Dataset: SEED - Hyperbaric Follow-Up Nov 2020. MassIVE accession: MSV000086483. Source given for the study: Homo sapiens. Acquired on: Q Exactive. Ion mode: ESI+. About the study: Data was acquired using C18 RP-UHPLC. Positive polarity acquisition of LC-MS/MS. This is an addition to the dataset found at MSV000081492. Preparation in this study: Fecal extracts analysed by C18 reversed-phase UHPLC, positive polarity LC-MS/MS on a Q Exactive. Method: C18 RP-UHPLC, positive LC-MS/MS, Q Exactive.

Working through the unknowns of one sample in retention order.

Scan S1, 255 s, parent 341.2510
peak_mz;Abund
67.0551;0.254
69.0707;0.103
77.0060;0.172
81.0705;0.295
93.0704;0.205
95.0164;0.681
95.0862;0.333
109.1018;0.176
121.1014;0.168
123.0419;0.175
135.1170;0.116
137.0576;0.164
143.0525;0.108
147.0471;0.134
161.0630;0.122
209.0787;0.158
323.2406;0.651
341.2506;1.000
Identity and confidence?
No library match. Tentative formulas, best first: C20H37O2S+, score 0.65. Under C20H37O2S+: fragment formulas: 323.2406 C20H35OS+, 161.0630 C7H13O2S+, 147.0471 C6H11O2S+, 143.0525 C7H11OS+, 135.1170 C10H15+, 121.1014 C9H13+, 109.1018 C8H13+, 95.0862 C7H11+, 95.0164 C2H7O2S+, 93.0704 C7H9+, 81.0705 C6H9+, 77.0060 C2H5OS+, 69.0707 C5H9+, 67.0551 C5H7+. Losses from the precursor: H2O to 323.2406.

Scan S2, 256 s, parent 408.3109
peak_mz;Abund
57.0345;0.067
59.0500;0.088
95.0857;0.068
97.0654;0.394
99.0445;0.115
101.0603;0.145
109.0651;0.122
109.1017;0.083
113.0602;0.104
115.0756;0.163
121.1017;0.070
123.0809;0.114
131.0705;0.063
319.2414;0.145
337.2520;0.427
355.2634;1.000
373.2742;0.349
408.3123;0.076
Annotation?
Likely 7alpha-hydroxy-3-oxo-5beta-cholan-24-oate, CC(CCC(=O)O)C1CCC2C3C(O)CC4CC(=O)CCC4(C)C3CCC12C or a close isomer (C24H38O4, [M+NH4]+). Class: Steroids and steroid derivatives. Estimated probability 0.83.
Peak assignments: 408.3123 precursor; 373.2742 C24H37O3+ (loss of H2O + NH3); 355.2634 C24H35O2+ (loss of 2 H2O + NH3); 131.0705 C6H11O3+; 123.0809 C8H11O+; 121.1017 C9H13+; 115.0756 C6H11O2+; 113.0602 C6H9O2+; 109.1017 C8H13+; 109.0651 C7H9O+; 101.0603 C5H9O2+; 99.0445 C5H7O2+; 97.0654 C6H9O+; 95.0857 C7H11+; 59.0500 C3H7O+; 57.0345 C3H5O+
Possible structures for C24H38O4 [M+NH4]+ (probability): 7alpha-hydroxy-3-oxo-5beta-cholan-24-oate, CC(CCC(=O)O)C1CCC2C3C(O)CC4CC(=O)CCC4(C)C3CCC12C: 0.43; 12alpha-hydroxy-3-oxo-5beta-cholan-24-oate, CC(CCC(=O)O)C1CCC2C3CCC4CC(=O)CCC4(C)C3CC(O)C12C: 0.32; 6beta-Hydroxy-3-oxo-5beta-cholan-24-oic Acid, CC(CCC(=O)O)C1CCC2C3CC(O)C4CC(=O)CCC4(C)C3CCC12C: 0.10; other: 0.15

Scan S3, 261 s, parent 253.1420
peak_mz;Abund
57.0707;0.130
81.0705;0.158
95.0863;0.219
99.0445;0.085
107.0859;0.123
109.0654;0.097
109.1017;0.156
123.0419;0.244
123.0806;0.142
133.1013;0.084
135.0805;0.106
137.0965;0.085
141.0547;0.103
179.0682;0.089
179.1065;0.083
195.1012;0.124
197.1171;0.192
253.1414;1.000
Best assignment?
Best ion formula, uncertain: C12H22NaO4+. This spectrum alone may not be enough to confirm it. Estimated probability 0.57.
Peak assignments: 253.1414 precursor; 197.1171 C11H17O3+ (loss of CH5NaO); 179.1065 C11H15O2+ (loss of CH7NaO2); 179.0682 C8H12NaO3+ (loss of C4H10O); 141.0547 C7H9O3+ (loss of C5H13NaO); 137.0965 C9H13O+ (loss of C3H9NaO3); 135.0805 C9H11O+ (loss of C3H11NaO3); 133.1013 C10H13+ (loss of C2H9NaO4); 123.0806 C8H11O+ (loss of C4H11NaO3); 123.0419 C5H8NaO2+ (loss of C7H14O2); 109.1017 C8H13+ (loss of C4H9NaO4); 109.0654 C7H9O+ (loss of C5H13NaO3); 107.0859 C8H11+ (loss of C4H11NaO4); 99.0445 C5H7O2+ (loss of C7H15NaO2); 95.0863 C7H11+ (loss of C5H11NaO4); 81.0705 C6H9+ (loss of C6H13NaO4); 57.0707 C4H9+ (loss of C8H13NaO4)
